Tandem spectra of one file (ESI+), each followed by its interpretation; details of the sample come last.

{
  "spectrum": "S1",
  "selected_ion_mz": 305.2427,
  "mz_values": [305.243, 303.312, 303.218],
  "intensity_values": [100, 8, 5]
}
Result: Ion formula C18H34NaO2+; adduct and structure open. Another ion of the same compound would help confirm this. RT 7.7 min.

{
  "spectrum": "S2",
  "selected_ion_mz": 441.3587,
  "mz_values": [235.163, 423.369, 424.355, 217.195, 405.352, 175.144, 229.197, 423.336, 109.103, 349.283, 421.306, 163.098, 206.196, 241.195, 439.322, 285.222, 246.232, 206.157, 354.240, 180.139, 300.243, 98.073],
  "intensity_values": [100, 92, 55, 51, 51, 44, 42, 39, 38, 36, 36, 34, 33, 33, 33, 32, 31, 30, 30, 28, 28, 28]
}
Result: Fragments with one fitting formula: 109.103 C8H13+. RT 7.6 min.

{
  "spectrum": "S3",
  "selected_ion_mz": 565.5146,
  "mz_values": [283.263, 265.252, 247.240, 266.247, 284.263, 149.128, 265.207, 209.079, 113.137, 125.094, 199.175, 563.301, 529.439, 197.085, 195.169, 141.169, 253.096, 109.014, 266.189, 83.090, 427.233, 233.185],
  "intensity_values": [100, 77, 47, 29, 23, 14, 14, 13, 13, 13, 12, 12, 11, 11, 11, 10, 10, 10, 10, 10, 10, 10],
  "ann": ["C18H35O2+", "C18H33O+", "C18H31+", "", "", "", "", "", "", "", "", "", "", "", "", "", "", "", "", "", "", ""]
}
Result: Tentative composition C36H69O4+. Confidence 0.84. RT 7.7 min.

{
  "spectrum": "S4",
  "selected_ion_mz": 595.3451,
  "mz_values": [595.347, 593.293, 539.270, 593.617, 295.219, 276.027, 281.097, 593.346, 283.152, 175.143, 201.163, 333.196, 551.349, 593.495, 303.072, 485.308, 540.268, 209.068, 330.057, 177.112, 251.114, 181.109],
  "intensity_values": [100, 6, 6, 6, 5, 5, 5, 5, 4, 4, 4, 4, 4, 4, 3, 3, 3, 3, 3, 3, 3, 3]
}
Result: Tentative composition C30H52NaO10+. Another ion of the same compound would help confirm this. RT 8.0 min.

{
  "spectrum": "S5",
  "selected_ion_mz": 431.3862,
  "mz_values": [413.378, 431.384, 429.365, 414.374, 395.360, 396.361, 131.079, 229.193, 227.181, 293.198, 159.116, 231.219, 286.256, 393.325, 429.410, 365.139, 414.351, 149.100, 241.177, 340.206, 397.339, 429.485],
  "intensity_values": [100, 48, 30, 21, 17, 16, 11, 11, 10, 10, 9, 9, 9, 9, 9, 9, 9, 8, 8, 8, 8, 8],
  "ann": ["C29H49O+ (loss of H2O)", "C29H51O2+ (precursor)", "", "", "", "", "", "C17H25+", "C17H23+", "", "C12H15+", "", "", "", "", "", "", "", "", "", "", ""]
}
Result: Tentative composition C29H51O2+. Confidence 0.84. RT 7.9 min.

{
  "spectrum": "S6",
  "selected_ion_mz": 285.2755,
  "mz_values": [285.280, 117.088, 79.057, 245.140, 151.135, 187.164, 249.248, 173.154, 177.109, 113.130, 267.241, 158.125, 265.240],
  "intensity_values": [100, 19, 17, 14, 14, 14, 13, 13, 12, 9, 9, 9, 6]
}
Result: Tentative composition C18H37O2+. This scan alone may not settle the call. RT 8.2 min.

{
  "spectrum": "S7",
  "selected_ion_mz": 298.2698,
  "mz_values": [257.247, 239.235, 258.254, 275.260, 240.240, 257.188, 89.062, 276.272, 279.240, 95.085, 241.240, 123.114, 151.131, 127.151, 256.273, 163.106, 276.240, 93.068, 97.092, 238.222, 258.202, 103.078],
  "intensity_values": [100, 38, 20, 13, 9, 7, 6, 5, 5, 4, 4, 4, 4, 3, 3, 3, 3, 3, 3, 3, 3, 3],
  "ann": ["C16H33O2+ (loss of C2H3N)", "C16H31O+ (loss of C2H5NO)", "", "", "", "", "", "", "", "C7H11+", "", "", "", "", "", "", "", "", "", "", "", ""]
}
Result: Tentative composition C18H36NO2+. This scan alone may not settle the call. Confidence 0.89. RT 7.6 min.

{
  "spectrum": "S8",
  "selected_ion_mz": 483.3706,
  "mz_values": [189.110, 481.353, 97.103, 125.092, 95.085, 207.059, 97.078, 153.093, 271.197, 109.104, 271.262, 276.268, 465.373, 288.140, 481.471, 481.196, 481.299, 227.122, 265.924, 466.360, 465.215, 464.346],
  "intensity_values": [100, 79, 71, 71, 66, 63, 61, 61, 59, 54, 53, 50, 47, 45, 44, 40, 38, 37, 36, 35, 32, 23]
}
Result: Fragments with one fitting formula: 97.103 C7H13+, 97.078 C5H9N2+. RT 7.8 min.

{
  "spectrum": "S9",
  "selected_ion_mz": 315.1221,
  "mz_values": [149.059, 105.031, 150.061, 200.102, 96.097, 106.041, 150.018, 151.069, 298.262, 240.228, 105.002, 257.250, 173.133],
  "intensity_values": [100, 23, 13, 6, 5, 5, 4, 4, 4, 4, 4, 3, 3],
  "ann": ["C9H9O2+ (piece *CCOC(=O)c1ccccc1)", "", "", "", "", "", "", "", "", "", "", "", ""]
}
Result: Likely Diethylene glycol dibenzoate, O=C(OCCOCCOC(=O)c1ccccc1)c1ccccc1 (C18H18O5, [M+H]+). This scan alone may not settle the call. Confidence 0.87. RT 7.6 min.
Candidates for C18H18O5 [M+H]+, with the chance of each: Diethylene glycol dibenzoate, O=C(OCCOCCOC(=O)c1ccccc1)c1ccccc1, p=0.87 | not listed, p=0.13

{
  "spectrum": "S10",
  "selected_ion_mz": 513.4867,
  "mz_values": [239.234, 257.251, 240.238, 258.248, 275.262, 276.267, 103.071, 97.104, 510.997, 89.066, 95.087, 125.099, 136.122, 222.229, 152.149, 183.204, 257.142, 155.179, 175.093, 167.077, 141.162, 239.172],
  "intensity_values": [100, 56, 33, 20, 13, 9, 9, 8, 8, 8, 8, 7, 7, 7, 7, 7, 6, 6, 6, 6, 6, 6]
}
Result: Tentative composition C32H65O4+. This scan alone may not settle the call. Much of the strong signal is not assigned to this ion. RT 7.6 min.

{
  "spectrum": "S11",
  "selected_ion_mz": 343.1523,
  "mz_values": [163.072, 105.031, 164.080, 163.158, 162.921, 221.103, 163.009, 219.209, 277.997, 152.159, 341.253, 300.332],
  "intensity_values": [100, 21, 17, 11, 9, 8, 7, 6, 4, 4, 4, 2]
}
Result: Ion formula C20H23O5+; adduct and structure open. This scan alone may not settle the call. Much of the strong signal is not assigned to this ion. RT 7.8 min.

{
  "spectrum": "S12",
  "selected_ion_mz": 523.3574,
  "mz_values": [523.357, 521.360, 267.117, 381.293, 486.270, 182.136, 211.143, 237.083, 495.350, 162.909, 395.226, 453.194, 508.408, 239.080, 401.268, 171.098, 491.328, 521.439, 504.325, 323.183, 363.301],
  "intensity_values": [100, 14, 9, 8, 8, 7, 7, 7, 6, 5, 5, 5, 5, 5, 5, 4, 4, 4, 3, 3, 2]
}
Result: Ion formula C28H52NaO7+; adduct and structure open. Another ion of the same compound would help confirm this. RT 7.8 min.

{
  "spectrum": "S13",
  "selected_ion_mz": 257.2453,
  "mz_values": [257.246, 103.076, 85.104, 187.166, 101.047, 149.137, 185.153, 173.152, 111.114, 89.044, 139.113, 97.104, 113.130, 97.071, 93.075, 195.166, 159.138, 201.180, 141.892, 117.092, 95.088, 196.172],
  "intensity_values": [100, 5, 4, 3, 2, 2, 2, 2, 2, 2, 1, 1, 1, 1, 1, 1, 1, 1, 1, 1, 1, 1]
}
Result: Tentative composition C16H33O2+. RT 7.6 min.

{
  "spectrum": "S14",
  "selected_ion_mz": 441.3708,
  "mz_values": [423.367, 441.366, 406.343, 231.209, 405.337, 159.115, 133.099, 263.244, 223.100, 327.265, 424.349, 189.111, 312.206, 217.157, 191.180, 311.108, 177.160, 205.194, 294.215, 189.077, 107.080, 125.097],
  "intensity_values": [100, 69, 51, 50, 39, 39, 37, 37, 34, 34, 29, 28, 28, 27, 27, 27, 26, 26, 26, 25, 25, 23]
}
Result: Neutral losses: NH3 to 424.349. Fragments with one fitting formula: 107.080 C3H11N2O2+. RT 7.5 min.

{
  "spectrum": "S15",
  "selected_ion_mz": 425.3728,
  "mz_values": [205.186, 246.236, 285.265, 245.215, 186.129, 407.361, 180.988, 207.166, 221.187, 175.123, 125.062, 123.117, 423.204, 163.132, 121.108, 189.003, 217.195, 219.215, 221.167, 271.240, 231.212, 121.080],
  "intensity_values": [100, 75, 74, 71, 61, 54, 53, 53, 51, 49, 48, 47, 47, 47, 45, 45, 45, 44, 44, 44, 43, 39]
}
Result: Tentative composition C30H49O+. This scan alone may not settle the call. Much of the strong signal is not assigned to this ion. RT 8.2 min.

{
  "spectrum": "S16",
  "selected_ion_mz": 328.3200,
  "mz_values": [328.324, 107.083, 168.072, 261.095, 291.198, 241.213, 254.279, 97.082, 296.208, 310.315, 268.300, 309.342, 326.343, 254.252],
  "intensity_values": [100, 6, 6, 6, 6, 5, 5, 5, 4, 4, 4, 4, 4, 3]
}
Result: Ion formula C20H42NO2+; adduct and structure open. RT 7.8 min.

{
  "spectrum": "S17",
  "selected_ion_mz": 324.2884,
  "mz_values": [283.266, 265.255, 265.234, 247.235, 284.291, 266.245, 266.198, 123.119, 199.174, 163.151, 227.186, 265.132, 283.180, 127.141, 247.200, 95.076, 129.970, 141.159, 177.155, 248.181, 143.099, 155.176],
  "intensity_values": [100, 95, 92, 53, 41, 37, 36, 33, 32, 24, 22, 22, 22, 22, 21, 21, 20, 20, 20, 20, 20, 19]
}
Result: Tentative composition C20H38NO2+. Much of the strong signal is not assigned to this ion. RT 7.7 min.

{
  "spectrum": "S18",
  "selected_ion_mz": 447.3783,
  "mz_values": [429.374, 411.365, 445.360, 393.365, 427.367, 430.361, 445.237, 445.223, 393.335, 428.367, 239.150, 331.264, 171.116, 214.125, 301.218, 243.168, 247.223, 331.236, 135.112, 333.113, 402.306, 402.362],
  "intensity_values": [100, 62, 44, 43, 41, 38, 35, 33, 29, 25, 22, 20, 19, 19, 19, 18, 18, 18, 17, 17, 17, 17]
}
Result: Tentative composition C29H51O3+. This scan alone may not settle the call. Much of the strong signal is not assigned to this ion. RT 7.5 min.

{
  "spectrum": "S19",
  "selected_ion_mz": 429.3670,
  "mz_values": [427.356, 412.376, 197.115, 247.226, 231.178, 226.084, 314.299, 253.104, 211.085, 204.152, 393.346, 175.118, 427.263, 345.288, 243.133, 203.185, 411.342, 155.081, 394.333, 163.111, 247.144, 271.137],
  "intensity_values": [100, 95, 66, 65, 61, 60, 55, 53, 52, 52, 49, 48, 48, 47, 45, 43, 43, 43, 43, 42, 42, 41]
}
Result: Tentative composition C29H49O2+. This scan alone may not settle the call. Much of the strong signal is not assigned to this ion. RT 7.6 min.

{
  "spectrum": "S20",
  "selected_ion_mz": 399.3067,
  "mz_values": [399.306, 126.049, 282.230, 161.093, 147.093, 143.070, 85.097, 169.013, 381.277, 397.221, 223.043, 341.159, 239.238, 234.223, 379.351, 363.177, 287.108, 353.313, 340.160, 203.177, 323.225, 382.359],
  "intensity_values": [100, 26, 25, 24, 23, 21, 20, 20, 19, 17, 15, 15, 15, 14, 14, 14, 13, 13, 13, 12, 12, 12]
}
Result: Tentative composition C23H43O5+. This scan alone may not settle the call. Much of the strong signal is not assigned to this ion. RT 7.7 min.

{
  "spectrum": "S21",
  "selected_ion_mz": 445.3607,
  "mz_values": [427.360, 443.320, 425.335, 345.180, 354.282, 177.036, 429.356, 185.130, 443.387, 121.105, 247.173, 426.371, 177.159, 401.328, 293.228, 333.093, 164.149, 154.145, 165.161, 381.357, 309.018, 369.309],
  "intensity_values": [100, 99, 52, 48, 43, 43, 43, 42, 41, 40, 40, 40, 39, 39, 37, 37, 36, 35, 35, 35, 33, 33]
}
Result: Tentative composition C29H49O3+. This scan alone may not settle the call. Much of the strong signal is not assigned to this ion. RT 8.0 min.

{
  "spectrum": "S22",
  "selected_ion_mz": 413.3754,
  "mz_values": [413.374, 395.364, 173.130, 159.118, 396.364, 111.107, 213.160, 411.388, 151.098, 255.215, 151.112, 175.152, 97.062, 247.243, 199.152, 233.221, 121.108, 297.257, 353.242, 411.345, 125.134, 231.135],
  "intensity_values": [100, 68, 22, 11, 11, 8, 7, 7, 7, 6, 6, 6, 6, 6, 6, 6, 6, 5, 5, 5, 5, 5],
  "ann": ["C29H49O+ (precursor)", "C29H47+ (loss of H2O)", "", "C12H15+", "", "", "", "", "", "", "C10H15O+", "", "", "C18H31+ (loss of C11H18O)", "", "", "", "C22H33+ (loss of C7H16O)", "", "", "C9H17+", ""]
}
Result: Tentative composition C29H49O+. Confidence 0.83. RT 7.9 min.
Candidates for C29H48O [M+H]+, with the chance of each: Vitamin D5, C=C1CCC(O)CC1=CC=C1CCCC2(C)C1CCC2C(C)CCC(CC)C(C)C, p=0.14 | 4,4-dimethyl-8,14-cholestadien-3beta-ol, CC(C)CCCC(C)C1CC=C2C3=C(CCC21C)C1(C)CCC(O)C(C)(C)C1CC3, p=0.05 | CCC(CCC(C)C1CCC2C3C=CC4(O)CC=CCC4(C)C3CCC12C)C(C)C, p=0.03 | not listed, p=0.78

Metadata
Source given for the study: environmental samples
Acquired on: maXis
Study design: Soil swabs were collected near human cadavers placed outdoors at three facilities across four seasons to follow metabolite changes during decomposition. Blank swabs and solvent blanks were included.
Run details: method: reverse phase C18, positive ESI, maXis II; material: soil swab near human cadaver; setting: temperate forest facility; treatment: cadaver decomposition
Project: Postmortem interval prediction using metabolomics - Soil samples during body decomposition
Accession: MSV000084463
